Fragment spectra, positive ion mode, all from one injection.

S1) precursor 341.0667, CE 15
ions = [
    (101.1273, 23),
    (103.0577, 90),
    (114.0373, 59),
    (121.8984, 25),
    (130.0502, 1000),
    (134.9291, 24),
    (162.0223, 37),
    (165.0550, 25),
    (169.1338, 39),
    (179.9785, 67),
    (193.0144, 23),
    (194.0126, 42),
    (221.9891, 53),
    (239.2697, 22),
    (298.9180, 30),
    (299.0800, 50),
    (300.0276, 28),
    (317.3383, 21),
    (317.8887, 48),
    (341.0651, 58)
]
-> Assigned ions: 130.0502 C5H8NO3+, 103.0577 C5H11S+. Tentatively Thujan-3-ol, CC(=O)NC(CSC(S)=NCCCC[S+](C)[O-])C(=O)O (C11H20N2O4S3, [M+H]+). Confidence 0.61.
Possible structures for C11H20N2O4S3 [M+H]+ (probability): Thujan-3-ol, CC(=O)NC(CSC(S)=NCCCC[S+](C)[O-])C(=O)O: 0.61; not listed: 0.39

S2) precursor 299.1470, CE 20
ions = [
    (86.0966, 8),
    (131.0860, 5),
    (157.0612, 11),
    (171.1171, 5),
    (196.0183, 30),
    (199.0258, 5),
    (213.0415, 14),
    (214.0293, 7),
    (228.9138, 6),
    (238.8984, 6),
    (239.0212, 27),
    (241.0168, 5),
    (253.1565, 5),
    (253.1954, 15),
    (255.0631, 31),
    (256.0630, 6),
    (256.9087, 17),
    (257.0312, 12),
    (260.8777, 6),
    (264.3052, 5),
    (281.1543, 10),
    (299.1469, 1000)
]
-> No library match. Formula: undetermined. By mass alone: 171.1171 C13H15+, 131.0860 C10H11+, 86.0966 C5H12N+. Often a marker: 86.0966 (leucine or isoleucine immonium); isomers are possible.

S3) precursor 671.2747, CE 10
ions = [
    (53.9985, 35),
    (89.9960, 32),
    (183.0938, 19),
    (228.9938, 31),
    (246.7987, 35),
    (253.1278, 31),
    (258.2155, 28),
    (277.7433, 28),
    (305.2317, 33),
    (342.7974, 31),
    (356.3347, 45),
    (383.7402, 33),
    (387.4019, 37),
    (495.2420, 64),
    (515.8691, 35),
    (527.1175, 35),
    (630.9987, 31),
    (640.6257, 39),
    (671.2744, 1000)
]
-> Composition C26H48NaO18+; not identified further. Another ion of the same compound would help confirm this.

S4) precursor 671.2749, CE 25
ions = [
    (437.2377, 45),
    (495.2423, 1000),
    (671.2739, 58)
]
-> Ion C26H48NaO18+, likely [M+Na]+ of C26H48O18; structure open. Likely class: Organooxygen compounds. Another ion of the same compound would help confirm this. Confidence 0.89.

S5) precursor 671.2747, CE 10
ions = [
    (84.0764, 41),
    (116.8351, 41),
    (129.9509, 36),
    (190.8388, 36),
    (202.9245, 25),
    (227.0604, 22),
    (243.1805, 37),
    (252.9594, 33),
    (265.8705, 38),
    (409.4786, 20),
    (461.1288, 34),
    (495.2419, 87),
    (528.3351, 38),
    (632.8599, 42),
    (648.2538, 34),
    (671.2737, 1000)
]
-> Composition C26H48NaO18+; not identified further. Another ion of the same compound would help confirm this.

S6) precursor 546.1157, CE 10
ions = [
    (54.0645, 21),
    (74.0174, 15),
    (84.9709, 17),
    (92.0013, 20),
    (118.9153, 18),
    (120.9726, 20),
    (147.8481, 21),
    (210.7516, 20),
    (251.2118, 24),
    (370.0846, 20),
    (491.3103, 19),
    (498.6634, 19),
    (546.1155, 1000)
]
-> Composition C22H23F3N3O8S+; not identified further. This scan alone may not settle the call.

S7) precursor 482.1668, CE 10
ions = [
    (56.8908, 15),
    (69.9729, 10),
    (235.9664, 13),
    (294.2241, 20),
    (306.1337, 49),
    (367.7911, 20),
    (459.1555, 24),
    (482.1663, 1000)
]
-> Composition C22H28NO11+; not identified further. This scan alone may not settle the call.

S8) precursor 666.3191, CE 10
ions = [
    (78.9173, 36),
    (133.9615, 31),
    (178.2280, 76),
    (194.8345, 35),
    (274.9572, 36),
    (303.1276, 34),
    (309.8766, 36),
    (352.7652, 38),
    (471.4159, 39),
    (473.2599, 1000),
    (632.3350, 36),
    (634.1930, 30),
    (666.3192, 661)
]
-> Ion C26H52NO18+, likely [M+NH4]+ of C26H48O18; structure open. Likely class: Organooxygen compounds. This scan alone may not settle the call. Confidence 0.89.
Possible structures for C26H48O18 [M+NH4]+ (probability): O=C(COCCOCCOCCOCCOCCOCCOCCOCCOCCO)OC1OC(C(=O)O)C(O)C(O)C1O (in silico): 0.07; O=C(O)COCCOCCOCCOCCOCCOCCOCCOCCOCCOC1OC(C(=O)O)C(O)C(O)C1O (in silico): 0.03; not listed: 0.90

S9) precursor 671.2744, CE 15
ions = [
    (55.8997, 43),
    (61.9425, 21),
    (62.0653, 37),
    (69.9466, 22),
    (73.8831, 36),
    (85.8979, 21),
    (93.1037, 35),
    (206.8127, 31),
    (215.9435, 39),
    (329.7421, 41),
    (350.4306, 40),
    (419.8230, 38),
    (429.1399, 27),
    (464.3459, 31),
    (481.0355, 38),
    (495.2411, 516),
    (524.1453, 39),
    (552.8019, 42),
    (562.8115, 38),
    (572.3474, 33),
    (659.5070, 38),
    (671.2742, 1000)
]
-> Ion C26H48NaO18+, likely [M+Na]+ of C26H48O18; structure open. Likely class: Organooxygen compounds. Another ion of the same compound would help confirm this. Confidence 0.89.

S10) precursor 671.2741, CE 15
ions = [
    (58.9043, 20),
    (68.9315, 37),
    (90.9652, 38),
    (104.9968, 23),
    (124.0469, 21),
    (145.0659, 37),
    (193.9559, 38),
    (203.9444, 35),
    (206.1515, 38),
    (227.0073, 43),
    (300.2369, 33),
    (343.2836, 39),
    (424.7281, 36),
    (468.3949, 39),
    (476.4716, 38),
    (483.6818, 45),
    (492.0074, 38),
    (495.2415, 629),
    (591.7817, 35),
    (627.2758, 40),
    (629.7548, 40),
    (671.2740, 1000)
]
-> Ion C26H48NaO18+, likely [M+Na]+ of C26H48O18; structure open. Likely class: Organooxygen compounds. Another ion of the same compound would help confirm this. Confidence 0.89.

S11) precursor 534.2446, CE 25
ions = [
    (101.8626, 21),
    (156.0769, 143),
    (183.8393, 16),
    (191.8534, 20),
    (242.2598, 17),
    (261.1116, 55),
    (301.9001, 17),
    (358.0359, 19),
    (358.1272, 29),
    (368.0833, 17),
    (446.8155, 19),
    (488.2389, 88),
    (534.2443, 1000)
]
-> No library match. Formula candidates: C26H36N3O9+ 0.32. Mass differences fit CH2O2 to 488.2389. By mass alone: 156.0769 C6H10N3O2+.

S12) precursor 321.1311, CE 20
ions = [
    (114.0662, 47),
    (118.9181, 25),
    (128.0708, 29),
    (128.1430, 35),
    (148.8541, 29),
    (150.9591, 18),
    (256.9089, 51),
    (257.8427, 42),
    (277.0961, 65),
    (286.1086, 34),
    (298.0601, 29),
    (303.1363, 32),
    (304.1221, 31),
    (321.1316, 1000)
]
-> Composition C12H26KO7+; not identified further. Another ion of the same compound would help confirm this.

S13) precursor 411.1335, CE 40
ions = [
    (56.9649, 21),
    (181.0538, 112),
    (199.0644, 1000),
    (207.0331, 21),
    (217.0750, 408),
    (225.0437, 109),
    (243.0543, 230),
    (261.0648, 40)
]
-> Likely metal adduct ion. Confidence 0.63.

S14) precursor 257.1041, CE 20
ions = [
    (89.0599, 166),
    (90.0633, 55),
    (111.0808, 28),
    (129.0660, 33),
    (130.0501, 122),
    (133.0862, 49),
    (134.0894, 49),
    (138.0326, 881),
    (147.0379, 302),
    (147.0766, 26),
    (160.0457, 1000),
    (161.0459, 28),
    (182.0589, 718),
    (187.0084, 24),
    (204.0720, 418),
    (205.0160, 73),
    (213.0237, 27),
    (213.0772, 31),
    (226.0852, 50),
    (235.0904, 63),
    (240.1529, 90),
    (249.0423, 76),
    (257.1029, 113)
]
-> Likely metal adduct ion. This scan alone may not settle the call. Confidence 0.60.

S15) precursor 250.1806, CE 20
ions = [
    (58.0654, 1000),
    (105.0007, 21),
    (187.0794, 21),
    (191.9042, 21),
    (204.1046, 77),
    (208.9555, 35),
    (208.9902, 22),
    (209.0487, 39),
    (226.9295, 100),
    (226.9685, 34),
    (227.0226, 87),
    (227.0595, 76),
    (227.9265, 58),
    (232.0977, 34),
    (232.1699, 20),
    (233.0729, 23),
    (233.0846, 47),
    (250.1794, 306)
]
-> Likely N,O-Desmethyltramadol, CN(C)CC1CCCCC1(O)c1cccc(O)c1 (C15H23NO2, [M+H]+). Confidence 0.70.
Possible structures for C15H23NO2 [M+H]+ (probability): N,O-Desmethyltramadol, CN(C)CC1CCCCC1(O)c1cccc(O)c1: 0.70; not listed: 0.30

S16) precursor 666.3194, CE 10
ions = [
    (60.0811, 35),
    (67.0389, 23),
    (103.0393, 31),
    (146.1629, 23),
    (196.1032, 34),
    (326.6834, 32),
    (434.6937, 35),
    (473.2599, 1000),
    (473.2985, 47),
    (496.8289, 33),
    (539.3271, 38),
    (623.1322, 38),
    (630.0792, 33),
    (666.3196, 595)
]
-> Ion C26H52NO18+, likely [M+NH4]+ of C26H48O18; structure open. Likely class: Organooxygen compounds. This scan alone may not settle the call. Confidence 0.89.
Possible structures for C26H48O18 [M+NH4]+ (probability): O=C(COCCOCCOCCOCCOCCOCCOCCOCCOCCO)OC1OC(C(=O)O)C(O)C(O)C1O (in silico): 0.07; O=C(O)COCCOCCOCCOCCOCCOCCOCCOCCOCCOC1OC(C(=O)O)C(O)C(O)C1O (in silico): 0.03; not listed: 0.90

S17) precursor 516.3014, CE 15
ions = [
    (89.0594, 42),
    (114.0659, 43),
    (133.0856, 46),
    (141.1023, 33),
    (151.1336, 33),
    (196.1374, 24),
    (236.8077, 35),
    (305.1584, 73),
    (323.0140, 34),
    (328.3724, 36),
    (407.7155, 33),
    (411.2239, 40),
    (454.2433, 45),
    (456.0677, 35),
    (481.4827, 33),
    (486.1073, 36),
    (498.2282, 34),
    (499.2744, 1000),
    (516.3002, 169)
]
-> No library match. Formula: undetermined. Mass differences fit NH3 to 499.2744.

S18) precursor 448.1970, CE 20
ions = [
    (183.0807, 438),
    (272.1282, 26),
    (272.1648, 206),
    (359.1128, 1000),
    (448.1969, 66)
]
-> Assigned ions: 359.1128 C19H19O7+, 272.1648 C17H22NO2+, 183.0807 C13H11O+. Ion formula probably C23H30NO8+. Confidence 0.59.

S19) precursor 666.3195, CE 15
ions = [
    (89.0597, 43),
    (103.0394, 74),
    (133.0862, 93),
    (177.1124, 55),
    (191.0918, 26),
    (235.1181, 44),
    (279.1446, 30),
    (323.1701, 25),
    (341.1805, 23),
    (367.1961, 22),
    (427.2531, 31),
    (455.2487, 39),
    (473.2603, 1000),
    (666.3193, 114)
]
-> Fragments: 473.2603 C20H41O12+, 235.1181 C10H19O6+, 177.1124 C8H17O4+, 133.0862 C6H13O3+, 103.0394 C4H7O3+, 89.0597 C4H9O2+. Ion C26H52NO18+, likely [M+NH4]+ of C26H48O18; structure open. Likely class: Organooxygen compounds. Confidence 0.71.
Possible structures for C26H48O18 [M+NH4]+ (probability): O=C(COCCOCCOCCOCCOCCOCCOCCOCCOCCO)OC1OC(C(=O)O)C(O)C(O)C1O (in silico): 0.16; not listed: 0.84

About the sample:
Source given for the study: Homo sapiens
Project: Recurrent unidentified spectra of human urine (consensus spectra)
